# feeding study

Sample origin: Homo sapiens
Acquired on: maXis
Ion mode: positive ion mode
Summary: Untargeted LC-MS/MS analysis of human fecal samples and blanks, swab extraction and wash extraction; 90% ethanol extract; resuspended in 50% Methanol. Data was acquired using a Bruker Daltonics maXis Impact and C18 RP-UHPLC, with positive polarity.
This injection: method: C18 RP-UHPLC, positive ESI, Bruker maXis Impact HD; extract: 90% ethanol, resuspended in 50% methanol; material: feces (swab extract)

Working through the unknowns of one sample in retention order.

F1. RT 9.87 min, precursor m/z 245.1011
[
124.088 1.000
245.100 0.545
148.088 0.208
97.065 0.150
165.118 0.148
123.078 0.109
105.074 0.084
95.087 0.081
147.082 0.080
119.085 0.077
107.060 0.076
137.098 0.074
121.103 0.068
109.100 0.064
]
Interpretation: Small ions: 121.103 C9H13+, 95.087 C7H11+. Formula candidates: C15H17OS+, score 0.14.

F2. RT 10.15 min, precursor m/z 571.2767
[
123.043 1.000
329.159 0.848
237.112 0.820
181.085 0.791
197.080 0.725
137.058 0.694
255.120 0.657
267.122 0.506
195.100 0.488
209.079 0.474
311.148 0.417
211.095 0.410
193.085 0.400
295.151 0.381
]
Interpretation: Formula candidates: C28H43O12+, score 0.23.

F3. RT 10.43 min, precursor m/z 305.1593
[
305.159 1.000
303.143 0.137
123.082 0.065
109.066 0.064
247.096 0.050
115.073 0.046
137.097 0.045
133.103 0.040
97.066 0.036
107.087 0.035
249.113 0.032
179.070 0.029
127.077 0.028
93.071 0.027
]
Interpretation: Small ions: 107.087 C8H11+, 93.071 C7H9+.

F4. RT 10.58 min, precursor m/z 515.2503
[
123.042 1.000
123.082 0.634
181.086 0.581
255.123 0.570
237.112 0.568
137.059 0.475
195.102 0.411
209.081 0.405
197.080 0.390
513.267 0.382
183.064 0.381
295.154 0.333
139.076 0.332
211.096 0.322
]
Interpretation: Ion formula probably C21H35N6O9+. This spectrum alone may not be enough to confirm it. (p = 0.60).
Assigned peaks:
- 123.082: C8H11O+
- 137.059: C8H9O2+
- 139.076: C8H11O2+
- 181.086: C10H13O3+
- 195.102: C11H15O3+

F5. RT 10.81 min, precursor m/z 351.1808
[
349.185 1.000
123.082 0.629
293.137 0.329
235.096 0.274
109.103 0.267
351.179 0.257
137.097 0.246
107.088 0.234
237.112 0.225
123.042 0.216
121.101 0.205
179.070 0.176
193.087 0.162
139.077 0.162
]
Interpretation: Ion formula probably C17H28NaO6+. This scan alone may not settle the call. (p = 0.69).
Assigned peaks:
- 121.101: C9H13+
- 123.042: C5H8NaO2+
- 137.097: C9H13O+
- 139.077: C8H11O2+
- 179.070: C10H11O3+
- 193.087: C11H13O3+
- 235.096: C11H16NaO4+
- 351.179: precursor

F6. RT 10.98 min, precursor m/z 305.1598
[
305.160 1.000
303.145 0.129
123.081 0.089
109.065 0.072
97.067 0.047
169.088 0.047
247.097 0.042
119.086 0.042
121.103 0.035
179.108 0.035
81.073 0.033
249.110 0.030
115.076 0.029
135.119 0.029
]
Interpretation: Formula candidates: C15H21N4O3+, score 0.10.

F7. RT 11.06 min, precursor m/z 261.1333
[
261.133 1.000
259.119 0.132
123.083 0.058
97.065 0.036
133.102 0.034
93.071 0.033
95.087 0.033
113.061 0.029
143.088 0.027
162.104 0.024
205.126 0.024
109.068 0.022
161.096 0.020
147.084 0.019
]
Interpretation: Ion formula probably C12H21O6+. This scan alone may not settle the call.

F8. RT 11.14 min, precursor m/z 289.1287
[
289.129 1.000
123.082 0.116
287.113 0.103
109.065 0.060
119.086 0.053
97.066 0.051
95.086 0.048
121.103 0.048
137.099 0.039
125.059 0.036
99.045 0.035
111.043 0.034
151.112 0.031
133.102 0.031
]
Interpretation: Losses from the precursor: C6H12O6 to 109.065. Formula candidates: C13H21O7+, score 0.64; C14H17N4O3+, score 0.36. Top candidate: [M+H]+ of C13H20O7. Assuming C13H21O7+: main product ions: 151.112 C10H15O+, 133.102 C10H13+, 125.059 C7H9O2+, 123.082 C8H11O+, 121.103 C9H13+, 119.086 C9H11+, 111.043 C6H7O2+, 109.065 C7H9O+, 99.045 C5H7O2+, 97.066 C6H9O+, 95.086 C7H11+.

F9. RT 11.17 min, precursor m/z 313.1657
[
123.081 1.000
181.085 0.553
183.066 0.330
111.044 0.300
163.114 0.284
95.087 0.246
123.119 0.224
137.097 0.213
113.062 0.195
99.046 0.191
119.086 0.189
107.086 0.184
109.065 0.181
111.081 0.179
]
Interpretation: Small ions: 107.086 C8H11+, 99.046 C5H7O2+, 95.087 C7H11+.

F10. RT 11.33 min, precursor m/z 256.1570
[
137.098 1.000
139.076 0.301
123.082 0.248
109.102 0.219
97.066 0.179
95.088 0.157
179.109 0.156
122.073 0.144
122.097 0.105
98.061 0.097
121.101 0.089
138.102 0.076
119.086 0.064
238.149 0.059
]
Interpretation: The ion is C13H22NO4+. Some main peaks are unassigned, so the spectrum may be mixed.

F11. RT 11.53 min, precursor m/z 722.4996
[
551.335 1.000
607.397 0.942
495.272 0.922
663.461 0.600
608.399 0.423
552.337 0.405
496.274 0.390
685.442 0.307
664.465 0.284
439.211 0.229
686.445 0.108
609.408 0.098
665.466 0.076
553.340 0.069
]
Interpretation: Formula candidates: C37H73NO10P+, score 0.22; C44H68NO7+, score 0.10.

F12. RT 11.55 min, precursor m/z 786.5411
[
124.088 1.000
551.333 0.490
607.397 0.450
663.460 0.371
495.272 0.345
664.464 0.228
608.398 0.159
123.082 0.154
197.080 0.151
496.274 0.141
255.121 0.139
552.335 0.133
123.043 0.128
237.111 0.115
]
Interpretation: Small ions: 123.082 C8H11O+.

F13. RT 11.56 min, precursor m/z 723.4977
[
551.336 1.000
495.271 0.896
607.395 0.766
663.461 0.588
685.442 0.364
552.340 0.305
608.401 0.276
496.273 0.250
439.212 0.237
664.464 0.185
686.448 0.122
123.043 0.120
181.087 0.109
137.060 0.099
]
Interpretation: Unassigned.

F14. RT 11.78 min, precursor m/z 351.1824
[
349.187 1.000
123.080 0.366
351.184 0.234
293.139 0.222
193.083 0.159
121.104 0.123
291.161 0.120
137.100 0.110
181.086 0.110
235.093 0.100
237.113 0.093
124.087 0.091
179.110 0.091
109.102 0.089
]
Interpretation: Losses from the precursor: C2H4O2 to 291.161. Small ions: 109.102 C8H13+.

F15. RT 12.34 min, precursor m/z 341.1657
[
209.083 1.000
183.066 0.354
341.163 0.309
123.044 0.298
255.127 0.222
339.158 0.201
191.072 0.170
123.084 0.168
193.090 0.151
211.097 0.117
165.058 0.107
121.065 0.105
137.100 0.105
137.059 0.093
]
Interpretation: No confident match or formula.

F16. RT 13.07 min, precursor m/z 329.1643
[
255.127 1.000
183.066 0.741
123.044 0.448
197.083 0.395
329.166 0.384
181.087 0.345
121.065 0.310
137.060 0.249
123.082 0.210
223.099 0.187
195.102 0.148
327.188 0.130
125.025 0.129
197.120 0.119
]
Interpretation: Losses from the precursor: C5H8O4 to 197.120. Small ions: 123.082 C8H11O+.
